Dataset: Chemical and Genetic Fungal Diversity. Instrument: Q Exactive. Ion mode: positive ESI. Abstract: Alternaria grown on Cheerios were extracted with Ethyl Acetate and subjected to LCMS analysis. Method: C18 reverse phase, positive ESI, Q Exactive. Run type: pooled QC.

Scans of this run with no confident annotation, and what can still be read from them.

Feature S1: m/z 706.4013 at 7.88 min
60.045 | 3 = C2H6NO+
67.054 | 2 = C5H7+
74.060 | 2 = C3H8NO+
81.070 | 2 = C6H9+
88.076 | 11 = C4H10NO+
95.049 | 3 = C6H7O+
95.085 | 2 = C7H11+
102.055 | 4 = C4H8NO2+
184.060 | 4 = C8H10NO4+
184.073 | 4 = C7H15KNO2+
243.137 | 3 = C16H19O2+
308.295 | 2 = C20H38NO+
316.191 | 2 = C19H26NO3+
318.299 | 4 = C18H40NO3+
326.305 | 2 = C20H40NO2+
330.205 | 2 = C20H28NO3+
344.185 | 21 = C20H26NO4+
344.315 | 10 = C20H42NO3+
345.188 | 5
345.317 | 2
362.195 | 3 = C20H28NO5+
366.167 | 3 = C17H29KNO5+
388.208 | 2 = C17H35KNO6+
568.435 | 6
569.437 | 3
579.302 | 3 = C28H48KN2O8+
586.442 | 2 = C31H60N3O7+
706.400 | 100 = precursor
Annotation: [M+K]+ of C35H61N3O9; a weak lead is CCC(C)C1OC(=O)C(CC(C)C)N(C)C(=O)C(C(C)C)OC(=O)C(C(C)C)N(C)C(=O)C(C(C)C)OC(=O)C(C(C)C)N(C)C1=O or something close to it. Likely class: Peptidomimetics. Another ion of the same compound would help confirm this.

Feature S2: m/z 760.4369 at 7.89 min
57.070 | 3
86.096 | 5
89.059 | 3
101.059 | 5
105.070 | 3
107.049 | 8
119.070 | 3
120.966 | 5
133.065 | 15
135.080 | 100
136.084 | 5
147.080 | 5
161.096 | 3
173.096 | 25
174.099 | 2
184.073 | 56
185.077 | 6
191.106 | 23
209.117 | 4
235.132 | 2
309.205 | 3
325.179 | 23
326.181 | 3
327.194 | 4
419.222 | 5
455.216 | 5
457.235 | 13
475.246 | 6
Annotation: Low-mass fragments fit 135.080 C9H11O+, 107.049 C7H7O+, 86.096 C5H12N+.

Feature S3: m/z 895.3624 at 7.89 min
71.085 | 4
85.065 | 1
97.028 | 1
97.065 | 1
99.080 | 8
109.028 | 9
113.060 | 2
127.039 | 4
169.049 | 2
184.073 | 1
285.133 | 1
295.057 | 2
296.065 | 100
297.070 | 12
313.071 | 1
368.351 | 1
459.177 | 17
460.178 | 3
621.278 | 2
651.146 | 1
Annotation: Low-mass fragments fit 109.028 C6H5O2+, 99.080 C6H11O+.
